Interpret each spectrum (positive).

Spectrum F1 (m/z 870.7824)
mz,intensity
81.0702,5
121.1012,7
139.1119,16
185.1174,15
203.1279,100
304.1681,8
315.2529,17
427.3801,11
Likely formula C26H50O4 ([2M+NH4]+, ion C52H104NO8+). Likely class: Fatty Acyls. This ion alone may not settle the call. tR 391 s.
Peaks: 427.3801 = C26H51O4+ | 315.2529 = C18H35O4+ | 203.1279 = C10H19O4+ | 185.1174 = C10H17O3+ | 139.1119 = C9H15O+ | 121.1012 = C9H13+ | 81.0702 = C6H9+

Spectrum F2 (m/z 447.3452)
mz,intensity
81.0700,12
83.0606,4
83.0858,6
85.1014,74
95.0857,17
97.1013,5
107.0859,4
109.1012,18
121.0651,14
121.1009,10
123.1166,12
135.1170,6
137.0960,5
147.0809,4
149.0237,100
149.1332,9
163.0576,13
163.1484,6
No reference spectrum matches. Formula candidates: C28H47O4+, score 0.30. Small ions: 163.1484 C12H19+, 149.1332 C11H17+, 135.1170 C10H15+, 123.1166 C9H15+, 121.1009 C9H13+, 121.0651 C8H9O+, 109.1012 C8H13+, 97.1013 C7H13+, 95.0857 C7H11+, 85.1014 C6H13+, 83.0858 C6H11+, 81.0700 C6H9+. tR 400 s.

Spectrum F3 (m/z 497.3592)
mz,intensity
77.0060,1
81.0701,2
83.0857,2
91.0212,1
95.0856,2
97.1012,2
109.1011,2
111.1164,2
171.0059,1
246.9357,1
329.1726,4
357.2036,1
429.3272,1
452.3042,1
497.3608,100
Tentative composition C30H50NaO4+. This ion alone may not settle the call. tR 400 s.
Peaks: 497.3608 = C30H50NaO4+ (precursor) | 357.2036 = C20H30NaO4+ | 329.1726 = C18H26NaO4+ | 111.1164 = C8H15+ | 109.1011 = C8H13+ | 97.1012 = C7H13+ | 95.0856 = C7H11+ | 83.0857 = C6H11+ | 81.0701 = C6H9+

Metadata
Organism: Amycolatopsis
MS platform: Q-Exactive
Study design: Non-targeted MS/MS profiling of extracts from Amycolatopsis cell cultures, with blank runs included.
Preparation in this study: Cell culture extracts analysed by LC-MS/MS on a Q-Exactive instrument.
Method: Q-Exactive LC-MS/MS
Material: cell culture extract
Study: Amycolatopsis Extracts
